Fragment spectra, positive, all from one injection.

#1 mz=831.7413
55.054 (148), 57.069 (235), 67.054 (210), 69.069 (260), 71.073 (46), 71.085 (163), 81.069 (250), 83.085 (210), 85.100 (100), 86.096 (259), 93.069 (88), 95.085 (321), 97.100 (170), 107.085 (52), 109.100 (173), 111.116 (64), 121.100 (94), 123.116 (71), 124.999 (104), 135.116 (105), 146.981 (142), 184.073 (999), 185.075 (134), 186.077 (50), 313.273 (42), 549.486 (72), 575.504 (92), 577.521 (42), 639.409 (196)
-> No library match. Formula: undetermined. Fragments with one fitting formula: 135.116 C10H15+, 123.116 C9H15+, 121.100 C9H13+, 111.116 C8H15+, 109.100 C8H13+, 107.085 C8H11+, 97.100 C7H13+, 95.085 C7H11+, 93.069 C7H9+, 86.096 C5H12N+, 85.100 C6H13+, 83.085 C6H11+, 81.069 C6H9+, 71.085 C5H11+, 69.069 C5H9+, 67.054 C5H7+, 57.069 C4H9+, 55.054 C4H7+. Elutes at 935 s.

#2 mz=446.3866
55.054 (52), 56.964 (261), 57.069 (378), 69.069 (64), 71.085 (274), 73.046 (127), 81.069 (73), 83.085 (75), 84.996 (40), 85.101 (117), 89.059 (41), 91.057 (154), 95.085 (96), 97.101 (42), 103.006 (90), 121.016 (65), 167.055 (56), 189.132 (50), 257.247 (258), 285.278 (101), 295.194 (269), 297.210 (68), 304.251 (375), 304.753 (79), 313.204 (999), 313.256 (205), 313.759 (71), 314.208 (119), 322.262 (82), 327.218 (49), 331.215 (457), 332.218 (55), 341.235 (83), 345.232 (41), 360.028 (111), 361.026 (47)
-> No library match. Formula: undetermined. Fragments with one fitting formula: 95.085 C7H11+, 85.101 C6H13+, 83.085 C6H11+, 81.069 C6H9+, 71.085 C5H11+, 69.069 C5H9+, 57.069 C4H9+, 55.054 C4H7+. Elutes at 934 s.

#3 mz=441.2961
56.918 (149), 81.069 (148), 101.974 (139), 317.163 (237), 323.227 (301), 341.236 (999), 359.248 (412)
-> Composition C26H42NaO4+; not identified further. Another ion of the same compound would help confirm this. Much of the strong signal is not assigned to this ion. Elutes at 934 s.

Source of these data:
Organism: Homo sapiens
Acquired on: Orbitrap Fusion Lumos
Study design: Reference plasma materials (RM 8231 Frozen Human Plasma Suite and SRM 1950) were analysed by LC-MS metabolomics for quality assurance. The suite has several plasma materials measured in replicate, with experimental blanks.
Sample metadata: method: C18 HSS T3, positive mode; material: plasma (NIST SRM 1950); extract: cold ethanol protein precipitation
Title: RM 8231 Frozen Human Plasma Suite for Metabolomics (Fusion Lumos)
